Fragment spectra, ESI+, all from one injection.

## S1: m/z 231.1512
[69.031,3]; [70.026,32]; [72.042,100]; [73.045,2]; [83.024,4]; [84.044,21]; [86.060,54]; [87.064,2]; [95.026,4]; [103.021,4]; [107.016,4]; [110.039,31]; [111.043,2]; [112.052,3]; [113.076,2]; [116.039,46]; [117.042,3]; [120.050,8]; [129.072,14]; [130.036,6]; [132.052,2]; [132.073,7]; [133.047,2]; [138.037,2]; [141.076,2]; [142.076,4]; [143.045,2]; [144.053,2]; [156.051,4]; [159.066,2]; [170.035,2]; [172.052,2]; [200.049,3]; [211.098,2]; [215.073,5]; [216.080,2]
Small ions: 86.060 C4H8NO+, 84.044 C4H6NO+. Possible markers: 84.044 (glutamate or glutamine fragment). No formula scored well. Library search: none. RT 40 s.

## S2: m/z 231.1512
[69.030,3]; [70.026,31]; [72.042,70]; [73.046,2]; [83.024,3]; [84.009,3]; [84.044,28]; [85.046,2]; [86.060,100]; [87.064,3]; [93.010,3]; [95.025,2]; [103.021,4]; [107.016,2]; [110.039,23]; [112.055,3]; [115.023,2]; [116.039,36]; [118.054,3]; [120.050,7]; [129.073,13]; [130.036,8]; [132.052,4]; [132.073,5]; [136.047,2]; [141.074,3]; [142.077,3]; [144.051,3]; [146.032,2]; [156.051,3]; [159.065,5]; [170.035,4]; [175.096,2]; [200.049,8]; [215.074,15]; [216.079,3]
Small ions: 86.060 C4H8NO+, 84.044 C4H6NO+. Possible markers: 84.044 (glutamate or glutamine fragment). No formula scored well. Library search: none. RT 37 s.

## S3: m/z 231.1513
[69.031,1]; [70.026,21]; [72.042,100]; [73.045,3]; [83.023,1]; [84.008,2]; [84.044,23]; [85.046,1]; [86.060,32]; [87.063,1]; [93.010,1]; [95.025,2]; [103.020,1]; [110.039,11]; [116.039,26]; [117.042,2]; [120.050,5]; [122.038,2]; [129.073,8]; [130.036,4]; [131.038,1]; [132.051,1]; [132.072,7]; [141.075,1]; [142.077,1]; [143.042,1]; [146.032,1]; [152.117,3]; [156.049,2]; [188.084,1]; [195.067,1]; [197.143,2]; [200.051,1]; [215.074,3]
Small ions: 86.060 C4H8NO+, 84.044 C4H6NO+. Possible markers: 84.044 (glutamate or glutamine fragment). No formula scored well. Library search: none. RT 42 s.

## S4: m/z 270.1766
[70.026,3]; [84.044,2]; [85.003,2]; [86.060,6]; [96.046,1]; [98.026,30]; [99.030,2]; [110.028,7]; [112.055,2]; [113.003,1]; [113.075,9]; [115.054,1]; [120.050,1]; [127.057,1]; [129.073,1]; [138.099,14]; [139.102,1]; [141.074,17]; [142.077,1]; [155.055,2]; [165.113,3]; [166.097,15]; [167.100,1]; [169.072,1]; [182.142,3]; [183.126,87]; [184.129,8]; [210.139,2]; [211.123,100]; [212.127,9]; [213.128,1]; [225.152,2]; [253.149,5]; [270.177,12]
No formula scored well. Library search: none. RT 38 s.

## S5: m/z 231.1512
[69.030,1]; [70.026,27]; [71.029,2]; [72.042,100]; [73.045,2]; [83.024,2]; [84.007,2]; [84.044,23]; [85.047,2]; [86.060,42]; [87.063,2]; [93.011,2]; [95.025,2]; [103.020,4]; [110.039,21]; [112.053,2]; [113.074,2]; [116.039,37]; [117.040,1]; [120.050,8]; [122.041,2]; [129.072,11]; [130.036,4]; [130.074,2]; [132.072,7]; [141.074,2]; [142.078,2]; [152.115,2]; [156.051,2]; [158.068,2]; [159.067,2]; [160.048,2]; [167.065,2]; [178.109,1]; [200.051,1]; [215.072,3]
Small ions: 86.060 C4H8NO+, 84.044 C4H6NO+. Possible markers: 84.044 (glutamate or glutamine fragment). No formula scored well. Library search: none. RT 41 s.

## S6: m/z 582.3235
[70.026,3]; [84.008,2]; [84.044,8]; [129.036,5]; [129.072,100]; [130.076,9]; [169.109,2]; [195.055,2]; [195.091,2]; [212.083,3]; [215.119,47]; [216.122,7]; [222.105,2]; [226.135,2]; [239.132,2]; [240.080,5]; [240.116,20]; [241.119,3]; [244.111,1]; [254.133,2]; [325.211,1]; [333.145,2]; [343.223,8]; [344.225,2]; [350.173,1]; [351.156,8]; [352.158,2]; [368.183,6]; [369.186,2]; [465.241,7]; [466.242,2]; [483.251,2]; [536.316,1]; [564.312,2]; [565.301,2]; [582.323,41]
Small ions: 84.044 C4H6NO+. Ranked ion formulas (unconfirmed): C29H48N3O7S+ (score 0.18, explains 92%). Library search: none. RT 38 s.

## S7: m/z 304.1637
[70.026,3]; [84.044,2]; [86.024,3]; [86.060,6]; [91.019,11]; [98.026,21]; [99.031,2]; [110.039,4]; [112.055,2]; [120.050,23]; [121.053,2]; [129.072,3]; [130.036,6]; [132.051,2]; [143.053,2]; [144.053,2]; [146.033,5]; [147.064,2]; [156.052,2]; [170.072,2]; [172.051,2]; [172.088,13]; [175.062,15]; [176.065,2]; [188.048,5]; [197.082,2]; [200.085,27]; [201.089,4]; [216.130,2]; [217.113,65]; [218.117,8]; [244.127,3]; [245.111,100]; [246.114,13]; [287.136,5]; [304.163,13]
Reads as magnesium adduct ion (MgC14H29O3Cl+). This scan alone may not settle the call. Estimated probability 0.84. RT 38 s.

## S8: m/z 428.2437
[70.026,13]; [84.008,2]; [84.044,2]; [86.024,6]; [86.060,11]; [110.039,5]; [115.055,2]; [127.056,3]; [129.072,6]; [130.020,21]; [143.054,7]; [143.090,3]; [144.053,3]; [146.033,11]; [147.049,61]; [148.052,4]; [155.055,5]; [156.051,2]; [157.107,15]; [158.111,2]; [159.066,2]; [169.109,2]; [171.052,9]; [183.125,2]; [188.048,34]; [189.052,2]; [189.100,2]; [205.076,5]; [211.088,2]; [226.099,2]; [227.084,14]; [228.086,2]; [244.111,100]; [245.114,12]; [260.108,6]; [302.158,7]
Small ions: 86.060 C4H8NO+, 86.024 C3H4NO2+. No formula scored well. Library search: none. RT 43 s.

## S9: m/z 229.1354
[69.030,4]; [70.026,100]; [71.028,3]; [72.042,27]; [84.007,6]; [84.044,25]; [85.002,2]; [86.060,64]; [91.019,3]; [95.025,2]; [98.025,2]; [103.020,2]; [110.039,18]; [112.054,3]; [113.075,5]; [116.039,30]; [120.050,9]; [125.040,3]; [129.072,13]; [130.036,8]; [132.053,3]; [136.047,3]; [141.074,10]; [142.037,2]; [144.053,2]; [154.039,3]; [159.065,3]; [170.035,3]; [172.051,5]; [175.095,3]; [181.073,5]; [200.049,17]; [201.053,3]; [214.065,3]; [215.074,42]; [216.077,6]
Small ions: 86.060 C4H8NO+, 84.044 C4H6NO+. Possible markers: 84.044 (glutamate or glutamine fragment). No formula scored well. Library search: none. RT 33 s.

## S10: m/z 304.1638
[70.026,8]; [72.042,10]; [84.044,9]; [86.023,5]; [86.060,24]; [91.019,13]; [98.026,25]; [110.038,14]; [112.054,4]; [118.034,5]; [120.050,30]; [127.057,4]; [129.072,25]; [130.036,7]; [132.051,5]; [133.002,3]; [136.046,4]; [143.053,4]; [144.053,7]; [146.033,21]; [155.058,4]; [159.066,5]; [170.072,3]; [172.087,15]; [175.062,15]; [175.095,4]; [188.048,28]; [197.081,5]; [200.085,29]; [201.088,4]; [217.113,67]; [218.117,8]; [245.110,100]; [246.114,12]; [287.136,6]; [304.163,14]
Reads as magnesium adduct ion (MgC14H29O3Cl+). This scan alone may not settle the call. Estimated probability 0.80. RT 41 s.

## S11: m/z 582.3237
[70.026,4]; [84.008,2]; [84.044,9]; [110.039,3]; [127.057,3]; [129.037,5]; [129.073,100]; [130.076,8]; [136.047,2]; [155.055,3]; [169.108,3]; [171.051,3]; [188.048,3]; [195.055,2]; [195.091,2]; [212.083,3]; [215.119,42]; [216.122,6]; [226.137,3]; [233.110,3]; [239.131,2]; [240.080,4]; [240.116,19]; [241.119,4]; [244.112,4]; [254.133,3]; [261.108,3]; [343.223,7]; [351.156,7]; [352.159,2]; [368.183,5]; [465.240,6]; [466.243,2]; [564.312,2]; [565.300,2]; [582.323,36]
Small ions: 84.044 C4H6NO+. Ranked ion formulas (unconfirmed): C29H48N3O7S+ (score 0.14, explains 86%). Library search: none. RT 41 s.

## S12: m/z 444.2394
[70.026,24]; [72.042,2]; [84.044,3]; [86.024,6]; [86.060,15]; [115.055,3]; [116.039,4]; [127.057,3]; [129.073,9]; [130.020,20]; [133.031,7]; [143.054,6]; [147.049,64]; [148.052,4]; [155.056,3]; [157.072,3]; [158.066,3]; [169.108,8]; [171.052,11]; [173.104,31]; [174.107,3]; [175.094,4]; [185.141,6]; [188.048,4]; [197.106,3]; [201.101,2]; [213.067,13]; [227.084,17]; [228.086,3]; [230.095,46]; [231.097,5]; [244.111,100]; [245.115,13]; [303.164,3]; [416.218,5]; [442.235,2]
Small ions: 86.060 C4H8NO+, 86.024 C3H4NO2+. No formula scored well. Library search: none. RT 42 s.

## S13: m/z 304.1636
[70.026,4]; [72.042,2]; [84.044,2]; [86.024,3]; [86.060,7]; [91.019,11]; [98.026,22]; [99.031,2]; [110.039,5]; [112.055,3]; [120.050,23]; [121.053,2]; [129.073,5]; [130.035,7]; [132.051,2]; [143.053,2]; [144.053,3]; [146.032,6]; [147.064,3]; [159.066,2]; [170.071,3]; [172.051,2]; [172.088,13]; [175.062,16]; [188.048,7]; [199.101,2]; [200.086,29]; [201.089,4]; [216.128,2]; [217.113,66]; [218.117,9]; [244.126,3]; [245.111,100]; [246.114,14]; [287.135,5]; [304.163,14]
Reads as magnesium adduct ion (MgC14H29O3Cl+). This scan alone may not settle the call. Estimated probability 0.83. RT 40 s.

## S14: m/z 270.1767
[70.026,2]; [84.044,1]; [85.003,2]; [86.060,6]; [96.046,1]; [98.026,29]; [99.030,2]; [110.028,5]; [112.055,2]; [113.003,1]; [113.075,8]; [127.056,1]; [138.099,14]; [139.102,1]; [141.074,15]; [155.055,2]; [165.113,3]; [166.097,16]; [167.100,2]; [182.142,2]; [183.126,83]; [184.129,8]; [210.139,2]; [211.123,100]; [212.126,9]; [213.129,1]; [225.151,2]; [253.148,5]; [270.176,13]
No formula scored well. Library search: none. RT 36 s.

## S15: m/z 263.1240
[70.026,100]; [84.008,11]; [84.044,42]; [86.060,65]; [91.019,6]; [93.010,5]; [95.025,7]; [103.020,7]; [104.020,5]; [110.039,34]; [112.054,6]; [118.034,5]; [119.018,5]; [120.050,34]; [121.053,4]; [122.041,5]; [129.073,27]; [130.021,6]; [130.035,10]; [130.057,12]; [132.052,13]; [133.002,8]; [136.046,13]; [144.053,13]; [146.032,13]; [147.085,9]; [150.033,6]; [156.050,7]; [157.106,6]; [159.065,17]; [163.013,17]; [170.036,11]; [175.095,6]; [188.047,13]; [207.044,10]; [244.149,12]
Small ions: 86.060 C4H8NO+, 84.044 C4H6NO+, 84.008 C3H2NO2+. Possible markers: 84.044 (glutamate or glutamine fragment). No formula scored well. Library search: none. RT 43 s.

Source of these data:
Organism or sample type: Paenibacillus
Mass spectrometer: impact HD
Material: bacterial culture extract
Time: 48 h
Medium: BHI
Treatment: coffee extract
Project: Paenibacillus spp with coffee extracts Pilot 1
Keywords: Paenibacillus, Coffee
MassIVE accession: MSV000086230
